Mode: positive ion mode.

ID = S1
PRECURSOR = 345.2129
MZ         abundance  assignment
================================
86.0998    1206
99.1209    1171
106.0682   1049
110.0706   3530       C5H8N3+
116.0751   1049
124.0780   1783
127.0864   4440       C6H11N2O+
141.1026   2500       C7H13N2O+
142.0874   4021
152.0717   1171       C8H10NO2+
166.0562   1294
166.0847   1153
167.0863   1119       C13H11+
169.0953   2534
170.0773   1905       C3H12N3O5+
185.1140   1049
187.1080   9999       C8H15N2O3+
188.1083   2063       C12H14NO+
200.1341   1399
212.0911   1609       C10H14NO4+
215.0993   2237
224.0679   1258
228.1103   1380       C10H16N2O4+•
228.1400   1206
237.0692   1119
239.1139   1066       C12H17NO4+•
246.1428   1066
254.0801   1538
Best ion formula, uncertain: C15H29N4O5+. (p = 0.52). It comes off at 261 s.

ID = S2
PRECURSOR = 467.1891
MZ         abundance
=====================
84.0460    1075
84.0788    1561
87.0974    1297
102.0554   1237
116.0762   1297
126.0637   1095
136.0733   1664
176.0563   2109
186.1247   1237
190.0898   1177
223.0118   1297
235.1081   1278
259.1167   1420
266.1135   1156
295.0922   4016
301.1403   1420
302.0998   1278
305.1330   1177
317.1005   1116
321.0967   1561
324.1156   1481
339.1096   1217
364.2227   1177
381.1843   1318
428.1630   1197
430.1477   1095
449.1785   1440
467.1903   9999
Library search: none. No confident formula. Losses from the precursor: H2O to 449.1785. By mass alone: 102.0554 C4H8NO2+. It comes off at 247 s.

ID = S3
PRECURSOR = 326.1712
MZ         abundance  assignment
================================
83.0615    1008       C4H7N2+
95.0616    500
99.0813    572        C6H11O+
110.0712   1081       C5H8N3+
113.1175   556
116.0697   605        C5H10NO2+
117.0787   532
118.0381   468
129.1023   524        C6H13N2O+
130.0710   460
132.0795   548
137.0887   548
163.0408   435
166.0717   443        C5H12NO5+
169.1117   428
170.0490   629
185.1737   581
191.0687   468
209.0927   903        C10H13N2O3+
236.1739   661
248.1592   460
253.1539   1693       C13H21N2O3+
262.1555   1435       C14H20N3O2+
263.1537   565
265.1592   1444
280.1653   9999       C14H22N3O3+
281.1668   1927
326.1703   2531       C15H24N3O5+ (precursor)
Best ion formula, uncertain: C15H24N3O5+. Likely class: Carboxylic acids and derivatives. (p = 0.56). It comes off at 251 s.

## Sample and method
Organism: Solanum tuberosum
Instrument: maXis Impact
Preparation in this study: Potato samples processed by six cooking methods, extracted, 5 ul injected on C18 reversed-phase UHPLC, Bruker maXis Impact, positive-mode LC-MS/MS.
This injection: flesh color: White; method: C18 reversed-phase, positive polarity, maXis Impact; material: potato tuber; strain: Russet Burbank; treatment: raw (unprocessed)
Data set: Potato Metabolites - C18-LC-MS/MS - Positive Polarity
Keywords: Potato metabolites
